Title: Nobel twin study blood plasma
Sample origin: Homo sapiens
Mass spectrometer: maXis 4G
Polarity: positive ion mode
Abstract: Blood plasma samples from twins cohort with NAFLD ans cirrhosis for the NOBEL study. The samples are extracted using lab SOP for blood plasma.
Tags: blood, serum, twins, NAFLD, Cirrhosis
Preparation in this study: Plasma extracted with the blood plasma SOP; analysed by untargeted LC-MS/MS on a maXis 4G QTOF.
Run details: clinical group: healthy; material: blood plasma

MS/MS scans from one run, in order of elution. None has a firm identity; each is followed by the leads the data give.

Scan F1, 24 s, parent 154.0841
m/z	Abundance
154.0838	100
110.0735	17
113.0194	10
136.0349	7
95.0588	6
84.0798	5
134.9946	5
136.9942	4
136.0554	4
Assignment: Tentative composition C6H13NNaO2+. This scan alone may not settle the call.

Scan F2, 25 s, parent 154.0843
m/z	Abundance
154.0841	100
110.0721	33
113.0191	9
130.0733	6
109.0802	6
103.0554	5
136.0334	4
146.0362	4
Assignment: Tentative composition C6H13NNaO2+. This scan alone may not settle the call.

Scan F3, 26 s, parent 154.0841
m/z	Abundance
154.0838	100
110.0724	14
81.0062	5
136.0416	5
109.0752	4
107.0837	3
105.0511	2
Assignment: Tentative composition C6H13NNaO2+. This scan alone may not settle the call.

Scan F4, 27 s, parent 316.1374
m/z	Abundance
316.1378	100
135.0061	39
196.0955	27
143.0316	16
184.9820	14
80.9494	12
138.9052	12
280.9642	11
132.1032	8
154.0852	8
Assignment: The ion is C12H23NNaO7+. This ion alone may not settle the call.

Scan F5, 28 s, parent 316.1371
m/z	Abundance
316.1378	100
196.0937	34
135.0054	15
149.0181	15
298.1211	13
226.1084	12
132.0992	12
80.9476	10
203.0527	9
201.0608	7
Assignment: C12H23NNaO7+; most likely C12H23NO7 as [M+Na]+. No structure assigned. This ion alone may not settle the call.
Peaks: 196.0937: C8H15NNaO3+ | 203.0527: C6H12NaO6+ | 226.1084: C11H16NO4+ (CH7NaO3 lost) | 316.1378: C12H23NNaO7+ (precursor)

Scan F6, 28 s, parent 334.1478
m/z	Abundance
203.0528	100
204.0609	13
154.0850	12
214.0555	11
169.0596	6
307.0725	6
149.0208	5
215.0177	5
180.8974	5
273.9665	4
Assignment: Tentative composition C18H24NO3S+. This scan alone may not settle the call.
Peaks: 203.0528: C12H11OS+ | 204.0609: C12H12OS+•

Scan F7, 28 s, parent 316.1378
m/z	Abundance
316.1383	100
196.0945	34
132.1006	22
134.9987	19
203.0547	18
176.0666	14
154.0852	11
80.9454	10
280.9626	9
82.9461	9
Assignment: The ion is C12H23NNaO7+. This ion alone may not settle the call.

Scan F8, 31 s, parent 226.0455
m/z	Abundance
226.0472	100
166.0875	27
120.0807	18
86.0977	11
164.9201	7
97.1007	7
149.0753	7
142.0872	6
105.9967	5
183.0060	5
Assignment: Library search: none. No formula scored well.

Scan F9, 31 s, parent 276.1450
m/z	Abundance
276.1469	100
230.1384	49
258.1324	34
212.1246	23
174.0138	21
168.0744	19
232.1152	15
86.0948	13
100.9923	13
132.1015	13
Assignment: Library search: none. No formula scored well.

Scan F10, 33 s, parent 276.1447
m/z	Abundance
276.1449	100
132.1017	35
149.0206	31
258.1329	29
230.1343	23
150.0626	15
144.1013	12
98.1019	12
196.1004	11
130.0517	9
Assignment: Tentative composition C12H22NO6+.

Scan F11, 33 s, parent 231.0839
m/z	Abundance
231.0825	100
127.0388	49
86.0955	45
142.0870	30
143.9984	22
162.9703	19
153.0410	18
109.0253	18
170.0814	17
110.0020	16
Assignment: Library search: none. No formula scored well.

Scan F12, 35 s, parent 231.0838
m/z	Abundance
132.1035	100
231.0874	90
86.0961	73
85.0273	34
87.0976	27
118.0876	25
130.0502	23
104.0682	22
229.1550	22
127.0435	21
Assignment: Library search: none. No formula scored well.

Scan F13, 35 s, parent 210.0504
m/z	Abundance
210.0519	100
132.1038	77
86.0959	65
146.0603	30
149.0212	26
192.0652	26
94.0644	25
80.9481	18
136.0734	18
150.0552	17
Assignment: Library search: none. No formula scored well. Fragments with one fitting formula: 86.0959 C5H12N+.

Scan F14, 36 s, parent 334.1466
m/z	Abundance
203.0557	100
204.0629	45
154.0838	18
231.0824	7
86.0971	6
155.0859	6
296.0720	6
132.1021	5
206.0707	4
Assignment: Tentative composition C18H24NO3S+. This scan alone may not settle the call.

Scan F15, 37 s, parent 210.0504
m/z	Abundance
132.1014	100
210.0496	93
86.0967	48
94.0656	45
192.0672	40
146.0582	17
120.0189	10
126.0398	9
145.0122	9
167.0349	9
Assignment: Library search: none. No formula scored well.

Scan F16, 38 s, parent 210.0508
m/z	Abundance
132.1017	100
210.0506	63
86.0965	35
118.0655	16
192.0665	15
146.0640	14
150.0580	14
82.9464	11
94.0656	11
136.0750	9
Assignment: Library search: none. No formula scored well. Fragments with one fitting formula: 86.0965 C5H12N+.

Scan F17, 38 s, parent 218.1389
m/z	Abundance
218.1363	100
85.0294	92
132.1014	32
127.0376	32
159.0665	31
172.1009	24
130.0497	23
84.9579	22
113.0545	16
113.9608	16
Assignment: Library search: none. No formula scored well. Losses from the precursor: C3H9N to 159.0665. Fragments with one fitting formula: 159.0665 C8H7N4+, 130.0497 C5H8NO3+.

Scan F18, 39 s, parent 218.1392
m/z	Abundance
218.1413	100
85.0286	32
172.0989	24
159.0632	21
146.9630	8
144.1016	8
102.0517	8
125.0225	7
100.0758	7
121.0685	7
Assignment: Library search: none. No formula scored well. Fragments with one fitting formula: 100.0758 C5H10NO+, 85.0286 C4H5O2+.

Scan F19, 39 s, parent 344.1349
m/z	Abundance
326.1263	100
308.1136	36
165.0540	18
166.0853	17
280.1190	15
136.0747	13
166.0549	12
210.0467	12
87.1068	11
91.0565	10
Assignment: The ion is C15H22NO8+. This scan alone may not settle the call.

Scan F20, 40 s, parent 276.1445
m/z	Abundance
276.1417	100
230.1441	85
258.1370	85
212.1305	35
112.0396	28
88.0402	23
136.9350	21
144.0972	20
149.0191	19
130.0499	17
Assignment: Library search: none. No formula scored well. Fragments with one fitting formula: 130.0499 C5H8NO3+, 112.0396 C5H6NO2+.

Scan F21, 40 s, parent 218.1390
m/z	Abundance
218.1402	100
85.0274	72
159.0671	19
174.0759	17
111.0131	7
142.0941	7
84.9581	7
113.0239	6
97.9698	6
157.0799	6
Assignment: Tentative composition C10H20NO4+.

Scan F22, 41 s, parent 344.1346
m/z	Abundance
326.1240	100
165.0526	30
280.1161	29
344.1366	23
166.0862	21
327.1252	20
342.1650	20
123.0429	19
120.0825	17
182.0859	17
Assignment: Tentative composition C15H22NO8+.
Peaks: 166.0862: C9H12NO2+ | 326.1240: C15H20NO7+ (H2O lost) | 344.1366: C15H22NO8+ (precursor)

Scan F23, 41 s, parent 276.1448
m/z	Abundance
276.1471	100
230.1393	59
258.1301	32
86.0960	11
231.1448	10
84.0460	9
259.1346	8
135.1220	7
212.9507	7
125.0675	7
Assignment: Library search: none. No formula scored well. Losses from the precursor: CH2O2 to 230.1393. Fragments with one fitting formula: 86.0960 C5H12N+.

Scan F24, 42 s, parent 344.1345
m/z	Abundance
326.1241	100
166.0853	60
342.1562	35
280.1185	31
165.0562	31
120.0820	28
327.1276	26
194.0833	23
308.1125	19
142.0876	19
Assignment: Tentative composition C15H22NO8+.

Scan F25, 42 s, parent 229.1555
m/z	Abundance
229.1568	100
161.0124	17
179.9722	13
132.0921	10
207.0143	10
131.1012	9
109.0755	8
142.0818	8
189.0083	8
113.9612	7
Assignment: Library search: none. No formula scored well. Fragments with one fitting formula: 109.0755 C6H9N2+.

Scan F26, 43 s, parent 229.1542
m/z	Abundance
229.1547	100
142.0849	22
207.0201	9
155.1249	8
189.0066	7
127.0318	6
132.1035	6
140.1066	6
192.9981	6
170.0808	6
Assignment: Tentative composition C11H21N2O3+. This scan alone may not settle the call.

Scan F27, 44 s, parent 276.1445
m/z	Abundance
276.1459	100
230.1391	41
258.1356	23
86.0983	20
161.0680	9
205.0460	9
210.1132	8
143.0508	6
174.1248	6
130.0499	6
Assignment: The ion is C12H22NO6+.

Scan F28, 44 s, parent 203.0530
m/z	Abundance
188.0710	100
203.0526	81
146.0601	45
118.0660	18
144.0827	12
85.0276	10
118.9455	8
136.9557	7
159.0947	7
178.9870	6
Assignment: Reads as calcium adduct ion (CaC6H15N2OS+).

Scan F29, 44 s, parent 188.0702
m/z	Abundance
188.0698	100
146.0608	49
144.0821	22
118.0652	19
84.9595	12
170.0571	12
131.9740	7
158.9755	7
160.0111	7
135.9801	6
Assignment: Tentative composition C11H10NO2+. Possibly formed in the source.

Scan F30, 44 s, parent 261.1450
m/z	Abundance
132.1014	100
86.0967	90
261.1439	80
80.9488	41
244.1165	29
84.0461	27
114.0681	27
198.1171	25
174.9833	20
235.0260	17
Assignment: Tentatively gamma-Glutamylleucine, CC(C)CC(NC(=O)CCC(N)C(=O)O)C(=O)O or a related isomer (C11H20N2O5, [M+H]+).
